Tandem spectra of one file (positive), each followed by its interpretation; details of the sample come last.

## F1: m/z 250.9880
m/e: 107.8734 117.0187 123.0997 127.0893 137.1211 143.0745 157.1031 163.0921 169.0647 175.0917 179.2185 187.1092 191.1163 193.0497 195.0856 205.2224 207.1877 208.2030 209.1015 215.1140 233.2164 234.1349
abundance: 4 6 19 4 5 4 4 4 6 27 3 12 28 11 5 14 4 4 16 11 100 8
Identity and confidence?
Likely inorganic or metal-containing ion. This scan alone may not settle the call. Elutes at 84.7 min.

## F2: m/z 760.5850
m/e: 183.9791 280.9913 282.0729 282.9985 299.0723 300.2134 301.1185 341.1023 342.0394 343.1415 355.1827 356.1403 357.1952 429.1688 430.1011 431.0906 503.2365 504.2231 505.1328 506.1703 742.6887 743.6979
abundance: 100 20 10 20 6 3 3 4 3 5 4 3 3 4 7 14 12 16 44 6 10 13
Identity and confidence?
A weak lead: PC 34:1, C42H82NO8P, [M+H]+. Elutes at 84.7 min.

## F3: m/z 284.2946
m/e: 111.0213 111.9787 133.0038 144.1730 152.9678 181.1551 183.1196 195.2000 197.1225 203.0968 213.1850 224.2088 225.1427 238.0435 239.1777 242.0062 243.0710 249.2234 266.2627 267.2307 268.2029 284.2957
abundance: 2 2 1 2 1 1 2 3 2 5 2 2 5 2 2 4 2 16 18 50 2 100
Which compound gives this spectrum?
Ion formula probably C18H38NO+. Elutes at 84.8 min.

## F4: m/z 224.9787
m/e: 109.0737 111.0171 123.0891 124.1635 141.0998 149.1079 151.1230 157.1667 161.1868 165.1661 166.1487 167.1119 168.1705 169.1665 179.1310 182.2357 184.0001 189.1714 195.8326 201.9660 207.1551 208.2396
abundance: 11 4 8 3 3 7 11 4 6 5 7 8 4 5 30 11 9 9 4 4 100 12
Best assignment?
Formula: undetermined. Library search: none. Elutes at 84.9 min.

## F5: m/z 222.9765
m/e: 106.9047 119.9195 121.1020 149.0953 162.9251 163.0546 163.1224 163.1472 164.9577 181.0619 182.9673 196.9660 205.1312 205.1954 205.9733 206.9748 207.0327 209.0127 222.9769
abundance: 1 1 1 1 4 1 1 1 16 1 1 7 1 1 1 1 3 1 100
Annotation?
Likely inorganic or metal-containing ion. Elutes at 84.9 min.

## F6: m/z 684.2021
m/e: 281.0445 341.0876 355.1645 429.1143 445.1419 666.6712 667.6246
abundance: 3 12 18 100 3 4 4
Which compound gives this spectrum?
Likely siloxane background ion. This scan alone may not settle the call. Elutes at 85.0 min.

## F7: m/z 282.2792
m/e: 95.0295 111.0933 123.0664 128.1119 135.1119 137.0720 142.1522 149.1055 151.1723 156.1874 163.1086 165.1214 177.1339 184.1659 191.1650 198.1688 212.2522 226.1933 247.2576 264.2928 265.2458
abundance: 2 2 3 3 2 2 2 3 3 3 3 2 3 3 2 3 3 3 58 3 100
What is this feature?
Ion formula C18H36NO+; adduct and structure open. This scan alone may not settle the call. Much of the strong signal is not assigned to this ion. Elutes at 85.1 min.

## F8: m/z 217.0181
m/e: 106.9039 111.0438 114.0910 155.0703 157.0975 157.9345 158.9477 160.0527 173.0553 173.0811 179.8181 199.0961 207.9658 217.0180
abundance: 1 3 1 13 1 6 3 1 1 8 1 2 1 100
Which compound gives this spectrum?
Low-mass fragments fit 111.0438 C6H7O2+. Formula: undetermined. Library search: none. Elutes at 85.1 min.

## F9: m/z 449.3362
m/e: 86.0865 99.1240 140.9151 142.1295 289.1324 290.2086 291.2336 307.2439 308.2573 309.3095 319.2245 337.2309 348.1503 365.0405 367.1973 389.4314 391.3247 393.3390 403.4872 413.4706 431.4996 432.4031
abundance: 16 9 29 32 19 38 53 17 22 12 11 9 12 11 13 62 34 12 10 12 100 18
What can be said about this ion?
Ion formula probably C26H45N2O4+. This scan alone may not settle the call. Elutes at 85.2 min.

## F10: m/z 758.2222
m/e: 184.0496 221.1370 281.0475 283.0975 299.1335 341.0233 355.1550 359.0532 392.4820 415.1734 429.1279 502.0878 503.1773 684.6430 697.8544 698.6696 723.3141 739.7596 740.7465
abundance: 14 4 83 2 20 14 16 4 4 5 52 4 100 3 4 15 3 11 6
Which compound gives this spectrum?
Likely siloxane background ion. This scan alone may not settle the call. Elutes at 85.3 min.

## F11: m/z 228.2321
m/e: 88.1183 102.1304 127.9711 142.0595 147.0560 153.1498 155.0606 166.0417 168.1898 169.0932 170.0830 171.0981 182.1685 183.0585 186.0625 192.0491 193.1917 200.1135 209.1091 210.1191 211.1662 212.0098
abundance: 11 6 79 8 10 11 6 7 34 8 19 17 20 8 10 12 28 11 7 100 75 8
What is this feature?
Ion formula probably C14H30NO+. Elutes at 85.3 min.

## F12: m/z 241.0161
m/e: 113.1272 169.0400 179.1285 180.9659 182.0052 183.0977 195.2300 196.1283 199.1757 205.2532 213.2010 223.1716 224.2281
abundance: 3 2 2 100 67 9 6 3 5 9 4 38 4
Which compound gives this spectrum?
Likely inorganic or metal-containing ion. This scan alone may not settle the call. Elutes at 85.3 min.

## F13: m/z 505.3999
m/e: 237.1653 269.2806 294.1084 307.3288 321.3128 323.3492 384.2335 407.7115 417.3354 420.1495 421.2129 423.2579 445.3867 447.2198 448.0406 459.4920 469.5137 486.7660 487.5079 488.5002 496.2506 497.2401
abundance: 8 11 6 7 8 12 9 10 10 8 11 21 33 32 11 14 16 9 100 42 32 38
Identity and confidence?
Ion formula probably C30H53N2O4+. This scan alone may not settle the call. Much of the strong signal is not assigned to this ion. Elutes at 85.4 min.

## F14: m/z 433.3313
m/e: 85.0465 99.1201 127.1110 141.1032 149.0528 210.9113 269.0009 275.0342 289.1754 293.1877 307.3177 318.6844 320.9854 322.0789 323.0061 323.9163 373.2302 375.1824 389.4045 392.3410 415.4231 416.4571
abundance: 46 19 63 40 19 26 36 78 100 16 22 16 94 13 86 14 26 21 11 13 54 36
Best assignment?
Ion formula probably C27H45O4+. Much of the strong signal is not assigned to this ion. Elutes at 85.4 min.

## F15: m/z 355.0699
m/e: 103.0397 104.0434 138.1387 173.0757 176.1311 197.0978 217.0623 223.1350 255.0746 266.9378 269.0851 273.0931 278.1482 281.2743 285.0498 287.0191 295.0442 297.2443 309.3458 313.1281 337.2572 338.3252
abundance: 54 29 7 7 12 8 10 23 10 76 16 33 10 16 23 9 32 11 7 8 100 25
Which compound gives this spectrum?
Likely siloxane background ion. This scan alone may not settle the call. Elutes at 85.5 min.

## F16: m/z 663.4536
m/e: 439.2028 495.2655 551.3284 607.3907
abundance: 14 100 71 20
label: [C26H32O4P+] [C30H40O4P+] [C34H48O4P+] [C38H56O4P+ (C4H8 lost)]
Identity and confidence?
Tentatively Tris(2,4-di-tert-butylphenyl)phosphate, CC(C)(C)c1ccc(OP(=O)(Oc2ccc(C(C)(C)C)cc2C(C)(C)C)Oc2ccc(C(C)(C)C)cc2C(C)(C)C)c(C(C)(C)C)c1 (C42H63O4P, [M+H]+). Class: Organic phosphoric acids and derivatives. Elutes at 85.5 min.
Possible structures for C42H63O4P [M+H]+ (probability): Tris(2,4-di-tert-butylphenyl)phosphate, CC(C)(C)c1ccc(OP(=O)(Oc2ccc(C(C)(C)C)cc2C(C)(C)C)Oc2ccc(C(C)(C)C)cc2C(C)(C)C)c(C(C)(C)C)c1, p=54%; tris(3,5-ditert-butylphenyl) phosphate, CC(C)(C)c1cc(OP(=O)(Oc2cc(C(C)(C)C)cc(C(C)(C)C)c2)Oc2cc(C(C)(C)C)cc(C(C)(C)C)c2)cc(C(C)(C)C)c1, p=4%; something else, p=42%

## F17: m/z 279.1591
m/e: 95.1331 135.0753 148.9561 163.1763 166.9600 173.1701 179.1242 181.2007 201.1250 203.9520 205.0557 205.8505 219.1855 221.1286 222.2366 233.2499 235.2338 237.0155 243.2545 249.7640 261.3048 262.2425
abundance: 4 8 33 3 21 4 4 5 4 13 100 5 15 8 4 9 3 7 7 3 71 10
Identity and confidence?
Ion formula probably C16H23O4+. This scan alone may not settle the call. Much of the strong signal is not assigned to this ion. Elutes at 85.6 min.

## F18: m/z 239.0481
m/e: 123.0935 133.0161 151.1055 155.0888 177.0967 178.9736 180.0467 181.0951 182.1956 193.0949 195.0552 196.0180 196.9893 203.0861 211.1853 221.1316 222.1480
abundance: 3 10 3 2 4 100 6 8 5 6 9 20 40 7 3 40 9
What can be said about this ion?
Likely inorganic or metal-containing ion. This scan alone may not settle the call. Elutes at 85.6 min.

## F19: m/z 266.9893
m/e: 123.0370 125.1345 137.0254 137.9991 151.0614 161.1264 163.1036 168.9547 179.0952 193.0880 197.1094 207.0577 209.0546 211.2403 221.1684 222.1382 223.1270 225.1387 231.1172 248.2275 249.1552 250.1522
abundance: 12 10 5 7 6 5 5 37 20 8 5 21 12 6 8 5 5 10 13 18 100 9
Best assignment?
Likely inorganic or metal-containing ion. This scan alone may not settle the call. Elutes at 85.7 min.

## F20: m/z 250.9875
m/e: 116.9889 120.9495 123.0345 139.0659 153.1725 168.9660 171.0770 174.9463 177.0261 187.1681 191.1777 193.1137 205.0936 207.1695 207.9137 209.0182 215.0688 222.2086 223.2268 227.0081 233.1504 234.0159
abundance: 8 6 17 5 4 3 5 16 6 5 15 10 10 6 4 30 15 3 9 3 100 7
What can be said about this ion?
Likely inorganic or metal-containing ion. This scan alone may not settle the call. Elutes at 85.7 min.

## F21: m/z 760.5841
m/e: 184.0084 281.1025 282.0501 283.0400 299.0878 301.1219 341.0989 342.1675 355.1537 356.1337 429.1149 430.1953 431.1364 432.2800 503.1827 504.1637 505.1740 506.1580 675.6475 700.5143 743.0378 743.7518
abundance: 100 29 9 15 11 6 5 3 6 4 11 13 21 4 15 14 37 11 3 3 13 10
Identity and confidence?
Ion formula C42H83NO8P+; adduct and structure open. Elutes at 85.8 min.

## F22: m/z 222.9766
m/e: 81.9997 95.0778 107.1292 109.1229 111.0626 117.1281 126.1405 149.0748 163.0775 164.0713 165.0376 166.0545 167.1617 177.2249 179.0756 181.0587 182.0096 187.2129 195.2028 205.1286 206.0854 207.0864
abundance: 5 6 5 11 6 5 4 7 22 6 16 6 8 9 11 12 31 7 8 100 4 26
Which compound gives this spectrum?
Likely inorganic or metal-containing ion. This scan alone may not settle the call. Elutes at 86.1 min.

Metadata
Organism or sample type: Homo sapiens
MS platform: LTQ Orbitrap Velos
Study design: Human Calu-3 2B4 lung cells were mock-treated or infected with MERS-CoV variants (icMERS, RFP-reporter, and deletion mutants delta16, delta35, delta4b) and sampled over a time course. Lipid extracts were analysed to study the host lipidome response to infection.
Sample: treatment: MERS-CoV expressing RFP infection; time: 3 hours; material: Calu-3 2B4 cells; method: lipidomics, positive mode
Data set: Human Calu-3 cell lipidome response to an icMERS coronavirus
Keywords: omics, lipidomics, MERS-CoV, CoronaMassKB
